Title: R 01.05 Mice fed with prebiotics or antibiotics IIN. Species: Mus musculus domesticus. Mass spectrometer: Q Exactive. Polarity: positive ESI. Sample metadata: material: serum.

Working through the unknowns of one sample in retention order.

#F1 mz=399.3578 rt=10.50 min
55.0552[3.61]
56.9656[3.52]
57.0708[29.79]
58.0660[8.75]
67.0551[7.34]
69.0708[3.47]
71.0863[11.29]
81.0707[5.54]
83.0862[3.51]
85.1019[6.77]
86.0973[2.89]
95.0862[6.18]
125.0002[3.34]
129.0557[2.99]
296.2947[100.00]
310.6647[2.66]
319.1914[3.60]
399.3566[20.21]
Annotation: Likely pendecamaine, CCCCCCCCCCCCCCCC(=O)NCCC[N+](C)(C)CC(=O)[O-] or a close isomer (C23H46N2O3, [M+H]+). Class: Carboxylic acids and derivatives. (p = 0.82).
Peaks: 399.3566: C23H47N2O3+ (precursor); 296.2947: C19H38NO+; 95.0862: C7H11+; 85.1019: C6H13+; 81.0707: C6H9+; 71.0863: C5H11+; 67.0551: C5H7+; 58.0660: C3H8N+; 57.0708: C4H9+
Possible structures for C23H46N2O3 [M+H]+ (probability): pendecamaine, CCCCCCCCCCCCCCCC(=O)NCCC[N+](C)(C)CC(=O)[O-] (0.82); other (0.18)

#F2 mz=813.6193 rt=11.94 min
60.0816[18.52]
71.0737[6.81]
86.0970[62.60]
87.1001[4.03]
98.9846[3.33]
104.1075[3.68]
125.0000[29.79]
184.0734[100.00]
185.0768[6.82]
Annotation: Small ions: 86.0970 C5H12N+, 60.0816 C3H10N+. Formula: undetermined. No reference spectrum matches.

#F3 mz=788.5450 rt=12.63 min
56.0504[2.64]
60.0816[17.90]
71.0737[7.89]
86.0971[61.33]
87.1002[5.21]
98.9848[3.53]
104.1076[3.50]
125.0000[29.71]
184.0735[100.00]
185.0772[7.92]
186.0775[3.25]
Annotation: Probably PS 36:2, C42H78NO10P, as [M+H]+. (p = 0.84).
Peaks: 184.0735: C5H15NO4P+; 125.0000: C2H6O4P+; 86.0971: C5H12N+; 60.0816: C3H10N+

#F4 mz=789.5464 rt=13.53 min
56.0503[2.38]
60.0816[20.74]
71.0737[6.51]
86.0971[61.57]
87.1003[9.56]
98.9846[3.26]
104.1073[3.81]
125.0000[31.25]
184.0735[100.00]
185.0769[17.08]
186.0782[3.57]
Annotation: Small ions: 86.0971 C5H12N+, 60.0816 C3H10N+. Formula: undetermined. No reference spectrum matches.

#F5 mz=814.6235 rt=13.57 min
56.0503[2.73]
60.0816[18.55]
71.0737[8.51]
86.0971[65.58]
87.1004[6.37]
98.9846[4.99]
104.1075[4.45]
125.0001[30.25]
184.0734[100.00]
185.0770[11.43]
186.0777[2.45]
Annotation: Tentatively the lipid PC 38:3 (C46H86NO8P, [M+H]+). The selected precursor is its M+2 isotope peak. (p = 0.63)

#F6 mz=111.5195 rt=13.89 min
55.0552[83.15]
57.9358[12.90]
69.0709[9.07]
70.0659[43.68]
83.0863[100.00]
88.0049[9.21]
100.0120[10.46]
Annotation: Formula: undetermined. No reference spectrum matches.

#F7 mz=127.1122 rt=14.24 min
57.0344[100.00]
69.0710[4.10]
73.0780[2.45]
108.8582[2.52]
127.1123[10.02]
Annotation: Ion formula probably C8H15O+. (p = 0.55).
Peaks: 127.1123: C8H15O+ (precursor); 69.0710: C5H9+ (C3H6O lost); 57.0344: C3H5O+ (C5H10 lost)
Possible structures for C8H14O [M+H]+ (probability): 2-ethyl-2-hexenal, CCCC=C(C=O)CC (0.13); other (0.87)

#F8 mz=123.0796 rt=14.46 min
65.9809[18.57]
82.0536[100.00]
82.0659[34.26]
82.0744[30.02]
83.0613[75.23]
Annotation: Small ions: 83.0613 C4H7N2+, 82.0659 C5H8N+. Formula: undetermined. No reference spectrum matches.

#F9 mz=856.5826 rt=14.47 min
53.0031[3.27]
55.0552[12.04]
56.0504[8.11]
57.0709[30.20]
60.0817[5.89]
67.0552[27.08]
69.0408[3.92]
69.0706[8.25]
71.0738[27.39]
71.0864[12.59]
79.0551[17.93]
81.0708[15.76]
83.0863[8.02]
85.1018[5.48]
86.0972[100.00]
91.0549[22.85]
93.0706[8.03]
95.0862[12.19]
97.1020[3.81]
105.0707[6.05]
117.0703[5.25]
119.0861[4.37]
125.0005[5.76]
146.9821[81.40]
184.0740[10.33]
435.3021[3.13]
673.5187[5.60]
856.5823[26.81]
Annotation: Ion C48H84NNaO8P+, likely [M+Na]+ of C48H84NO8P; structure open. Class: Glycerophospholipids. (p = 0.87).
Peaks: 856.5823: C48H84NNaO8P+ (precursor); 146.9821: C2H5NaO4P+; 119.0861: C9H11+; 117.0703: C9H9+; 105.0707: C8H9+; 95.0862: C7H11+; 93.0706: C7H9+; 91.0549: C7H7+; 86.0972: C5H12N+; 85.1018: C6H13+; 83.0863: C6H11+; 81.0708: C6H9+; 79.0551: C6H7+; 71.0864: C5H11+; 69.0706: C5H9+; 67.0552: C5H7+; 60.0817: C3H10N+; 57.0709: C4H9+; 56.0504: C3H6N+; 55.0552: C4H7+

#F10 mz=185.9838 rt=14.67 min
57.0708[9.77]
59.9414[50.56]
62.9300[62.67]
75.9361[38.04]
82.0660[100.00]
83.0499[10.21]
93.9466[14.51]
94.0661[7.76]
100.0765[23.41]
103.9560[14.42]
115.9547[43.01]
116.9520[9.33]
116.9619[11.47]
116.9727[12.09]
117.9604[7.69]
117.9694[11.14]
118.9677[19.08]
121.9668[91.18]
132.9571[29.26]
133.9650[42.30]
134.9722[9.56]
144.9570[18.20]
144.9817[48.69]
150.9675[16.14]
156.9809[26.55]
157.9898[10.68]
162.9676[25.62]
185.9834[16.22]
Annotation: Reads as inorganic or metal-containing ion. (p = 0.80)

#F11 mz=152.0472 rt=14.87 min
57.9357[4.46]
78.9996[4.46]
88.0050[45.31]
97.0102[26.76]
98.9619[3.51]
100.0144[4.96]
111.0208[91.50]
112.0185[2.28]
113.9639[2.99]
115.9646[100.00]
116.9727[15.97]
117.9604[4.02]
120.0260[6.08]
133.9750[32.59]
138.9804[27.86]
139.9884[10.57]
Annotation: Ion formula probably C6H11KNO+. This ion alone may not settle the call. Some main peaks are unassigned, so the spectrum may be mixed.

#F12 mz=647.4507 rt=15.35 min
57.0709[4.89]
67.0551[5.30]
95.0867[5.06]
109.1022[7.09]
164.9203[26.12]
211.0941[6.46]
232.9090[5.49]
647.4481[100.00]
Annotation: Small ions: 109.1022 C8H13+, 95.0867 C7H11+, 67.0551 C5H7+. Formula: undetermined. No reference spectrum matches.

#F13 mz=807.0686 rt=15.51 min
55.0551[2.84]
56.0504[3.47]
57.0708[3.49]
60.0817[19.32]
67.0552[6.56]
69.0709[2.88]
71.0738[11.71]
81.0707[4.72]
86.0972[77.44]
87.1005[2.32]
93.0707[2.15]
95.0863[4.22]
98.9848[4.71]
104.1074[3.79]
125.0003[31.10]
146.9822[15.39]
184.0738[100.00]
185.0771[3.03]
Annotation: Small ions: 86.0972 C5H12N+, 67.0552 C5H7+, 60.0817 C3H10N+. Formula: undetermined. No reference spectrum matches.
